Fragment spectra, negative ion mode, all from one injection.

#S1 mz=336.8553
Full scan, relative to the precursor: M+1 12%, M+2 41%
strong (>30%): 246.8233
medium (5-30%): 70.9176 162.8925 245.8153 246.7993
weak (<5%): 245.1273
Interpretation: Likely inorganic or metal-containing ion. This scan alone may not settle the call. Retention time: 1724 s. Collision energy 21.5.

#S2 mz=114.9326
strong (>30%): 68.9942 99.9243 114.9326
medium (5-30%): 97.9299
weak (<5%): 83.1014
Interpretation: Likely inorganic or metal-containing ion. This scan alone may not settle the call. The spectrum may be mixed. Retention time: 1724 s. Collision energy 21.5.

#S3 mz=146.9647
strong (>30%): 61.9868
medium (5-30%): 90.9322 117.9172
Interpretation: Likely inorganic or metal-containing ion. This scan alone may not settle the call. Retention time: 1724 s. Collision energy 21.5.

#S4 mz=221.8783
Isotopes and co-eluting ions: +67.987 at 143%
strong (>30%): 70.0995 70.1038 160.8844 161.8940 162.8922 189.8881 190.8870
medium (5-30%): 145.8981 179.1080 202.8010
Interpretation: Likely inorganic or metal-containing ion. Retention time: 1724 s. Collision energy 21.5.

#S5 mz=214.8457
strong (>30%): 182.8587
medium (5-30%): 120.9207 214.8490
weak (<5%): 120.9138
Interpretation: Likely inorganic or metal-containing ion. This scan alone may not settle the call. The spectrum may be mixed. Retention time: 1724 s. Collision energy 21.5.

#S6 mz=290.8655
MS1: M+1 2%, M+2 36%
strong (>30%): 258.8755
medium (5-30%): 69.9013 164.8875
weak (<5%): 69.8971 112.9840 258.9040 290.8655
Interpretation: Likely inorganic or metal-containing ion. This scan alone may not settle the call. Retention time: 1725 s. Collision energy 21.5.

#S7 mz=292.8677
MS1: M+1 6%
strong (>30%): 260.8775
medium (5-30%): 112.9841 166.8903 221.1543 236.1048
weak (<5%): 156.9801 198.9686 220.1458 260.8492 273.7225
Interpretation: Likely inorganic or metal-containing ion. Retention time: 1725 s. Collision energy 21.5.

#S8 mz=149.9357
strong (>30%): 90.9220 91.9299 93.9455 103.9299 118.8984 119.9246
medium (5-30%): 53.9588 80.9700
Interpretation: Likely inorganic or metal-containing ion. Retention time: 1726 s. Collision energy 21.5.

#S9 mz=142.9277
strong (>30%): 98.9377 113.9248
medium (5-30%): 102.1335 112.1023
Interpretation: Likely inorganic or metal-containing ion. The spectrum may be mixed. Retention time: 1726 s. Collision energy 21.5.

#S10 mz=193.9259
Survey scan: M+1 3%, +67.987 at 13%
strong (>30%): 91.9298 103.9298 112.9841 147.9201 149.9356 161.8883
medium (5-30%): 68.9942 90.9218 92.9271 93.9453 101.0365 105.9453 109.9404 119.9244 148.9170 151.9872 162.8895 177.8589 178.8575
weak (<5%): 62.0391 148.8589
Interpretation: Likely inorganic or metal-containing ion. Retention time: 1727 s. Collision energy 21.5.

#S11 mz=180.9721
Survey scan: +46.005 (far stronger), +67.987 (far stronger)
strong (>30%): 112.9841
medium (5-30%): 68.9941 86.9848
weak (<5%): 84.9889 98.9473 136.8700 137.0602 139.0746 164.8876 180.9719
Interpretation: Likely inorganic or metal-containing ion. Retention time: 1727 s. Collision energy 21.5.

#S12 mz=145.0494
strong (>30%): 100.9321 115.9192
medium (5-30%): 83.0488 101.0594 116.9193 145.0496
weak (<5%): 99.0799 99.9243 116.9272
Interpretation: Likely inorganic or metal-containing ion. The spectrum may be mixed. Retention time: 1727 s. Collision energy 21.5.

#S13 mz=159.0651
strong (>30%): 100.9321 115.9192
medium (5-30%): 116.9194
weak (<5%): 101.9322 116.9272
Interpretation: Likely inorganic or metal-containing ion. The spectrum may be mixed. Retention time: 1728 s. Collision energy 21.5.

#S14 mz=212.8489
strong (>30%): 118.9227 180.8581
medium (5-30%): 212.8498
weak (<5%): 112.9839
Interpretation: Likely inorganic or metal-containing ion. The spectrum may be mixed. Retention time: 1728 s. Collision energy 21.5.

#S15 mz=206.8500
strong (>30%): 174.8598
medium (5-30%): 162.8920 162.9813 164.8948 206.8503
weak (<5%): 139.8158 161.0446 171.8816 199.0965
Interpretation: Likely inorganic or metal-containing ion. Retention time: 1728 s. Collision energy 21.5.

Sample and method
Organism or sample type: Solanum lycopersicum
Acquired on: Thermo Q Exactive Plus Orbitrap
Extract: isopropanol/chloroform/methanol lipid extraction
Material: roots
Method: C30 reversed phase, negative mode
Strain: Moneymaker
Treatment: hypoxia (48 h waterlogging)
This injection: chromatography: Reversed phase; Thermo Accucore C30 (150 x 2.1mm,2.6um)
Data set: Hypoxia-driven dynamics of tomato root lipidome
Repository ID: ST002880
